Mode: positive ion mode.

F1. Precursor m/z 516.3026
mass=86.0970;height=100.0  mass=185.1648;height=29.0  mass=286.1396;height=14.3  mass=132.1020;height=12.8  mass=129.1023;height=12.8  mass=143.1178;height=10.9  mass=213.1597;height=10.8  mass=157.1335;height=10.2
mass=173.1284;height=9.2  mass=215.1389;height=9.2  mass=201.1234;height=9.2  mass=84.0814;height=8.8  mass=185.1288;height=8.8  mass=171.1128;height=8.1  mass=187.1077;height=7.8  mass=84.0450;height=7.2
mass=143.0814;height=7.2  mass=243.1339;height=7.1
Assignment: C23H42N5O8+; most likely C23H41N5O8 as [M+H]+. No structure assigned. Eluted at 4.4 min.
Peak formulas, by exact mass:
84.0450 C4H6NO+
84.0814 C5H10N+
86.0970 C5H12N+
129.1023 C6H13N2O+
132.1020 C6H14NO2+
143.0814 C6H11N2O2+
143.1178 C7H15N2O+
157.1335 C8H17N2O+
171.1128 C8H15N2O2+
173.1284 C8H17N2O2+
185.1288 C9H17N2O2+
185.1648 C10H21N2O+
187.1077 C8H15N2O3+
201.1234 C9H17N2O3+
213.1597 C11H21N2O2+
215.1389 C10H19N2O3+
243.1339 C11H19N2O4+
286.1396 C12H20N3O5+

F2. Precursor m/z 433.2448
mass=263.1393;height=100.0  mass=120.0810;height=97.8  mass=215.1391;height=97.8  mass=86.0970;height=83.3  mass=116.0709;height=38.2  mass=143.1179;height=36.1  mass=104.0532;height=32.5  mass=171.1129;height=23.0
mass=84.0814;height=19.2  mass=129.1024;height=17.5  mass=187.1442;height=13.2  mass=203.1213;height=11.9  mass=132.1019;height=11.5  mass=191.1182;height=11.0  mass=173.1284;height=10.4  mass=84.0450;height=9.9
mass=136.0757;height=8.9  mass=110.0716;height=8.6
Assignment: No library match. Tentative formulas, best first: C22H33N4O5+ (score 0.09, explains 88%). By mass alone: 173.1284 C8H17N2O2+, 171.1129 C8H15N2O2+, 143.1179 C7H15N2O+, 136.0757 C8H10NO+, 132.1019 C6H14NO2+, 129.1024 C6H13N2O+, 120.0810 C8H10N+, 116.0709 C5H10NO2+, 110.0716 C5H8N3+, 86.0970 C5H12N+, 84.0814 C5H10N+, 84.0450 C4H6NO+. Eluted at 4.4 min.

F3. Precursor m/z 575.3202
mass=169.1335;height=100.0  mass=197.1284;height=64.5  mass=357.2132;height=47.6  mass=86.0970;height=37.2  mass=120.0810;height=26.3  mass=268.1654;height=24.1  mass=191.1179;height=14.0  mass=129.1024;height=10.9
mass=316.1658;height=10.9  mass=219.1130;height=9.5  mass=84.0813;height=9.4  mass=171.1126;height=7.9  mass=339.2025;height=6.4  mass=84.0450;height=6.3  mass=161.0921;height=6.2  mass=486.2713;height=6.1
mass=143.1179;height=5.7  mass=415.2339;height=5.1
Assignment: Ion formula probably C28H43N6O7+. Eluted at 4.2 min.
Peak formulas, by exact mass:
84.0450 C4H6NO+
84.0813 C5H10N+
86.0970 C5H12N+
120.0810 C8H10N+
129.1024 C6H13N2O+
143.1179 C7H15N2O+
161.0921 C6H13N2O3+
169.1335 C9H17N2O+
171.1126 C8H15N2O2+
191.1179 C11H15N2O+
197.1284 C10H17N2O2+
219.1130 C12H15N2O2+
268.1654 C13H22N3O3+
316.1658 C17H22N3O3+
339.2025 C16H27N4O4+
357.2132 C16H29N4O5+
415.2339 C22H31N4O4+
486.2713 C25H36N5O5+ (C3H7NO2 lost)

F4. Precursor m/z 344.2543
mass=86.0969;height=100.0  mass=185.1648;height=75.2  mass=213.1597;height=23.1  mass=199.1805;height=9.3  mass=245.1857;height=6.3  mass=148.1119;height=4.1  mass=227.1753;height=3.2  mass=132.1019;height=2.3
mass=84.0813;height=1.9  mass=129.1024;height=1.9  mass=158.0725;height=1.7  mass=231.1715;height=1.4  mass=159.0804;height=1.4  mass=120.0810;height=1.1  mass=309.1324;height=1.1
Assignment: Tentatively Val-Leu-Ile, CCC(C)C(NC(=O)C(CC(C)C)NC(=O)C(N)C(C)C)C(=O)O or a related isomer (C17H33N3O4, [M+H]+). Eluted at 4.2 min.
Peak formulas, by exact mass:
86.0969 C5H12N+
148.1119 C10H14N+
185.1648 C10H21N2O+
199.1805 C11H23N2O+
213.1597 C11H21N2O2+
245.1857 C12H25N2O3+ (C5H9NO lost)

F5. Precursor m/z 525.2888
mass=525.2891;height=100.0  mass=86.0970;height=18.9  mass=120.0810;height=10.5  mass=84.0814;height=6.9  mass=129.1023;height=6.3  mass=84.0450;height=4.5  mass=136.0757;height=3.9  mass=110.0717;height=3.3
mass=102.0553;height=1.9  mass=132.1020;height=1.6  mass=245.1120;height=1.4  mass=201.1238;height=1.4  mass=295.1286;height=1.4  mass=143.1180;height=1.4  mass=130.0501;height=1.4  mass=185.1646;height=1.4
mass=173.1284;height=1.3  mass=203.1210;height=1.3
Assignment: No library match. Tentative formulas, best first: C29H41N4O3S+ (score 0.18, explains 93%). By mass alone: 173.1284 C8H17N2O2+, 143.1180 C7H15N2O+, 136.0757 C8H10NO+, 132.1020 C6H14NO2+, 130.0501 C5H8NO3+, 129.1023 C6H13N2O+, 120.0810 C8H10N+, 110.0717 C5H8N3+, 102.0553 C4H8NO2+, 86.0970 C5H12N+, 84.0814 C5H10N+, 84.0450 C4H6NO+. Eluted at 4.2 min.

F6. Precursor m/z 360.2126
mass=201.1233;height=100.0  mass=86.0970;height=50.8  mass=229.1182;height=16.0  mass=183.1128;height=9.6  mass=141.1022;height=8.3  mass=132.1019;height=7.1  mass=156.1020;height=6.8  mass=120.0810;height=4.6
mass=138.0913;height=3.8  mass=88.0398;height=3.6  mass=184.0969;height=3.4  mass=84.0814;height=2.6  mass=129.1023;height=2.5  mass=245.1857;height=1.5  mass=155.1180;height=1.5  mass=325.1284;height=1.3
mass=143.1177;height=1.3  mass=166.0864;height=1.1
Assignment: Tentatively Asp-Leu-Ile, CCC(C)C(NC(=O)C(CC(C)C)NC(=O)C(N)CC(=O)O)C(=O)O or a related isomer (C16H29N3O6, [M+H]+). Likely class: Polypeptides. Eluted at 4.3 min.
Chance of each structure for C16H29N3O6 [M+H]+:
Asp-Ile-Ile, CCC(C)C(NC(=O)C(NC(=O)C(N)CC(=O)O)C(C)CC)C(=O)O, p=0.11
Asp-Leu-Ile, CCC(C)C(NC(=O)C(CC(C)C)NC(=O)C(N)CC(=O)O)C(=O)O, p=0.08
Asp-Leu-Leu, CC(C)CC(NC(=O)C(CC(C)C)NC(=O)C(N)CC(=O)O)C(=O)O, p=0.07
Asp-Ile-Leu, CCC(C)C(NC(=O)C(N)CC(=O)O)C(=O)NC(CC(C)C)C(=O)O, p=0.07
none of these, p=0.67
Peak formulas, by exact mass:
86.0970 C5H12N+
120.0810 C8H10N+
132.1019 C6H14NO2+
141.1022 C7H13N2O+
156.1020 C8H14NO2+
183.1128 C9H15N2O2+
201.1233 C9H17N2O3+
229.1182 C10H17N2O4+

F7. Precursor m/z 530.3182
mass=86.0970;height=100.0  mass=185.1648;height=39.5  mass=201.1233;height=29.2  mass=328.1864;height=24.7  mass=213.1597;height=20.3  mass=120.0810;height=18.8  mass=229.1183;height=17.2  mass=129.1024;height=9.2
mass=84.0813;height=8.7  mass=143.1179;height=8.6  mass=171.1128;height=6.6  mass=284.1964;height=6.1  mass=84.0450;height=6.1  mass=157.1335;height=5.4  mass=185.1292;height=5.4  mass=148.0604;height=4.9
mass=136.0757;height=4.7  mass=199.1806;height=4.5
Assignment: Ion formula probably C24H44N5O8+. Eluted at 4.2 min.
Peak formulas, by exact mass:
84.0450 C4H6NO+
84.0813 C5H10N+
86.0970 C5H12N+
120.0810 C8H10N+
129.1024 C6H13N2O+
136.0757 C8H10NO+
143.1179 C7H15N2O+
148.0604 C5H10NO4+
157.1335 C8H17N2O+
171.1128 C8H15N2O2+
185.1292 C9H17N2O2+
185.1648 C10H21N2O+
199.1806 C11H23N2O+
201.1233 C9H17N2O3+
213.1597 C11H21N2O2+
229.1183 C10H17N2O4+
284.1964 C14H26N3O3+
328.1864 C15H26N3O5+

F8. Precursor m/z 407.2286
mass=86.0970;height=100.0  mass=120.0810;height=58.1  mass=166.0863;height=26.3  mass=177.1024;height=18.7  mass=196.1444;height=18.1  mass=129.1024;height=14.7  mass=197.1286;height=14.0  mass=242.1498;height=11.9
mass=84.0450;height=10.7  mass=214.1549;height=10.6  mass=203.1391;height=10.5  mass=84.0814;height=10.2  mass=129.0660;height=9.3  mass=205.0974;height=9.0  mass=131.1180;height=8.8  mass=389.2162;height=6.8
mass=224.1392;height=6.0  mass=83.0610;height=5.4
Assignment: Tentatively Gln-Ile-Phe, CCC(C)C(NC(=O)C(N)CCC(N)=O)C(=O)NC(Cc1ccccc1)C(=O)O or a related isomer (C20H30N4O5, [M+H]+). Likely class: Polypeptides. Eluted at 4.3 min.
Chance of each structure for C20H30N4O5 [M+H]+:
Gln-Ile-Phe, CCC(C)C(NC(=O)C(N)CCC(N)=O)C(=O)NC(Cc1ccccc1)C(=O)O, p=0.26
Gln-Leu-Phe, CC(C)CC(NC(=O)C(N)CCC(N)=O)C(=O)NC(Cc1ccccc1)C(=O)O, p=0.08
none of these, p=0.66
Peak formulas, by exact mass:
83.0610 C4H7N2+
84.0450 C4H6NO+
84.0814 C5H10N+
86.0970 C5H12N+
120.0810 C8H10N+
129.0660 C5H9N2O2+
129.1024 C6H13N2O+
131.1180 C6H15N2O+
166.0863 C9H12NO2+
177.1024 C10H13N2O+
196.1444 C10H18N3O+
197.1286 C10H17N2O2+
203.1391 C9H19N2O3+
205.0974 C11H13N2O2+
214.1549 C10H20N3O2+
224.1392 C11H18N3O2+
242.1498 C11H20N3O3+

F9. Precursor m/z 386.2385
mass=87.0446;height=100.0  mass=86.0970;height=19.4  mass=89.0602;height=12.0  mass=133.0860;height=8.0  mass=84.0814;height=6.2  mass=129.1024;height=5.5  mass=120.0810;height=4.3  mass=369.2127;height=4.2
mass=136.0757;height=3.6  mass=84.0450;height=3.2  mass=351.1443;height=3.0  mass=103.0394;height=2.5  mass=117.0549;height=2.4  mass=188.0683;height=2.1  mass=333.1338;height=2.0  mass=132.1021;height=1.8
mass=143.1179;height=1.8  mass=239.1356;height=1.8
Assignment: C16H36NO9+; most likely C16H32O9 as [M+NH4]+. No structure assigned. A better scan would help confirm this. Eluted at 4.3 min.
Peak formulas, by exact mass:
87.0446 C4H7O2+
89.0602 C4H9O2+
133.0860 C6H13O3+
369.2127 C16H33O9+ (NH3 lost)

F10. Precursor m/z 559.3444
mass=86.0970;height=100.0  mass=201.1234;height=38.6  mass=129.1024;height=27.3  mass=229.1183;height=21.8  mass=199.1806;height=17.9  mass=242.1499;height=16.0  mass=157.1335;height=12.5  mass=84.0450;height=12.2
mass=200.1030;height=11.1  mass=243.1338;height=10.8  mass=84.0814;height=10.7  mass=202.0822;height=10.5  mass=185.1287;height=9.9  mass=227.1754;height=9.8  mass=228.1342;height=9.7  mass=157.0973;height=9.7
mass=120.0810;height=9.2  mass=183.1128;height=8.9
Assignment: C25H47N6O8+; most likely C25H46N6O8 as [M+H]+. No structure assigned. Eluted at 4.3 min.
Peak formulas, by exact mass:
84.0450 C4H6NO+
84.0814 C5H10N+
86.0970 C5H12N+
120.0810 C8H10N+
129.1024 C6H13N2O+
157.0973 C7H13N2O2+
157.1335 C8H17N2O+
183.1128 C9H15N2O2+
185.1287 C9H17N2O2+
199.1806 C11H23N2O+
200.1030 C8H14N3O3+
201.1234 C9H17N2O3+
202.0822 C7H12N3O4+
227.1754 C12H23N2O2+
228.1342 C10H18N3O3+
229.1183 C10H17N2O4+
242.1499 C11H20N3O3+
243.1338 C11H19N2O4+

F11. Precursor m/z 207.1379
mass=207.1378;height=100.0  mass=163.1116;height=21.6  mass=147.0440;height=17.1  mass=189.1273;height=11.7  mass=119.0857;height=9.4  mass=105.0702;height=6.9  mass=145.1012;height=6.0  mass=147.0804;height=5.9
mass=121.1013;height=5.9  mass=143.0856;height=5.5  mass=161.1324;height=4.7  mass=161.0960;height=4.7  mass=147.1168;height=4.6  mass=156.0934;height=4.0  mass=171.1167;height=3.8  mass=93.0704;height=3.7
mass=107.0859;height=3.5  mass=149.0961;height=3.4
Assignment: C13H19O2+; most likely C13H18O2 as [M+H]+. No structure assigned. Eluted at 4.3 min.
Peak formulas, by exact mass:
93.0704 C7H9+
105.0702 C8H9+
107.0859 C8H11+
119.0857 C9H11+ (C4H8O2 lost)
121.1013 C9H13+ (C4H6O2 lost)
143.0856 C11H11+ (C2H8O2 lost)
145.1012 C11H13+ (C2H6O2 lost)
147.0804 C10H11O+ (C3H8O lost)
147.1168 C11H15+ (C2H4O2 lost)
149.0961 C10H13O+ (C3H6O lost)
156.0934 C12H12+•
161.0960 C11H13O+ (C2H6O lost)
161.1324 C12H17+ (CH2O2 lost)
163.1116 C11H15O+ (C2H4O lost)
171.1167 C13H15+ (2 H2O lost)
189.1273 C13H17O+ (H2O lost)
207.1378 precursor

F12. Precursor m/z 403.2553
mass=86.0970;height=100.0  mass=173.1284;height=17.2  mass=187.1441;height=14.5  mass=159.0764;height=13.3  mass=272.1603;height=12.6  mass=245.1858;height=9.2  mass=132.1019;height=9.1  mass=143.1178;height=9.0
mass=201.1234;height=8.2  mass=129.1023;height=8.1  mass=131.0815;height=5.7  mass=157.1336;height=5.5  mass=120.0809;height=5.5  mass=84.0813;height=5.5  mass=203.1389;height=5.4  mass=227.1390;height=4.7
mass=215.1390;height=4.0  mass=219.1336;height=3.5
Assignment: Ion formula probably C18H35N4O6+. Eluted at 4.3 min.
Peak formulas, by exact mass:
84.0813 C5H10N+
86.0970 C5H12N+
120.0809 C8H10N+
129.1023 C6H13N2O+
131.0815 C5H11N2O2+
132.1019 C6H14NO2+
143.1178 C7H15N2O+
157.1336 C8H17N2O+
159.0764 C6H11N2O3+
173.1284 C8H17N2O2+
187.1441 C9H19N2O2+
201.1234 C9H17N2O3+
203.1389 C9H19N2O3+
227.1390 C11H19N2O3+
245.1858 C12H25N2O3+
272.1603 C12H22N3O4+

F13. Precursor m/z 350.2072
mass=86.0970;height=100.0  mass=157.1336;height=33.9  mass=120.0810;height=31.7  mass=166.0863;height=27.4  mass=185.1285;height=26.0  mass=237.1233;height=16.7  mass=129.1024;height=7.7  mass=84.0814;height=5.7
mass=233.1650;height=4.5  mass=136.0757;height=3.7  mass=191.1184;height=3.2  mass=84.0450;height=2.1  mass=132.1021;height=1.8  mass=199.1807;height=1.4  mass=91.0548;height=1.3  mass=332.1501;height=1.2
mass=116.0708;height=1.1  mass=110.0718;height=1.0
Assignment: Likely Ile-Ala-Phe, CCC(C)C(N)C(=O)NC(C)C(=O)NC(Cc1ccccc1)C(=O)O or a close isomer (C18H27N3O4, [M+H]+). Likely class: Polypeptides. Eluted at 4.4 min.
Chance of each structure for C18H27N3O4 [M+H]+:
Ile-Ala-Phe, CCC(C)C(N)C(=O)NC(C)C(=O)NC(Cc1ccccc1)C(=O)O, p=0.72
Leu-Ala-Phe, CC(C)CC(N)C(=O)NC(C)C(=O)NC(Cc1ccccc1)C(=O)O, p=0.06
none of these, p=0.22
Peak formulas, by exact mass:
84.0814 C5H10N+
86.0970 C5H12N+
120.0810 C8H10N+
129.1024 C6H13N2O+
157.1336 C8H17N2O+
166.0863 C9H12NO2+
185.1285 C9H17N2O2+
233.1650 C14H21N2O+
237.1233 C12H17N2O3+

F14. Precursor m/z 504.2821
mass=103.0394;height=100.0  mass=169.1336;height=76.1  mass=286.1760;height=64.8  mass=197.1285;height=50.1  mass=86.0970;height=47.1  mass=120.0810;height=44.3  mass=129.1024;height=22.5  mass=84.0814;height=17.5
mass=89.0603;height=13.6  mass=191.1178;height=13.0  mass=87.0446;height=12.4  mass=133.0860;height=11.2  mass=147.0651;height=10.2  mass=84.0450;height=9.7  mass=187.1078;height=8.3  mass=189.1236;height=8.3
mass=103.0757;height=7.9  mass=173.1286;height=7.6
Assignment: Ion formula probably C25H38N5O6+. A better scan would help confirm this. Eluted at 4.2 min.
Peak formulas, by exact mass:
84.0450 C4H6NO+
84.0814 C5H10N+
86.0970 C5H12N+
87.0446 C4H7O2+
103.0394 C4H7O3+
103.0757 C5H11O2+
120.0810 C8H10N+
129.1024 C6H13N2O+
147.0651 C6H11O4+
169.1336 C9H17N2O+
173.1286 C8H17N2O2+
187.1078 C8H15N2O3+
189.1236 C8H17N2O3+
191.1178 C11H15N2O+
197.1285 C10H17N2O2+
286.1760 C13H24N3O4+

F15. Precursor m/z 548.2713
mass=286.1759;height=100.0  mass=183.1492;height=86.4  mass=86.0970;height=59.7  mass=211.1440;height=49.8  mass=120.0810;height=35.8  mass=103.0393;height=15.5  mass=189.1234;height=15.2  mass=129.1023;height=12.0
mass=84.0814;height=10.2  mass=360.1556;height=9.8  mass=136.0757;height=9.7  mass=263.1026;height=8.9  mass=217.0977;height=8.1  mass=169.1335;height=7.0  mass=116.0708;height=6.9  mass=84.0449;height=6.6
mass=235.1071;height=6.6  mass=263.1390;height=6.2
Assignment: C26H38N5O8+; most likely C26H37N5O8 as [M+H]+. No structure assigned. Likely class: Polypeptides. Eluted at 4.5 min.
Peak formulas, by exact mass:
84.0449 C4H6NO+
84.0814 C5H10N+
86.0970 C5H12N+
103.0393 C4H7O3+
116.0708 C5H10NO2+
120.0810 C8H10N+
129.1023 C6H13N2O+
136.0757 C8H10NO+
169.1335 C9H17N2O+
183.1492 C10H19N2O+
189.1234 C8H17N2O3+
211.1440 C11H19N2O2+
217.0977 C12H13N2O2+
235.1071 C12H15N2O3+
263.1026 C13H15N2O4+
263.1390 C14H19N2O3+
286.1759 C13H24N3O4+
360.1556 C18H22N3O5+

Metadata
Source given for the study: environmental samples
MS platform: Q Exactive
Method: positive mode
Extract: PPL solid-phase extraction
Material: seawater dissolved organic matter
Study: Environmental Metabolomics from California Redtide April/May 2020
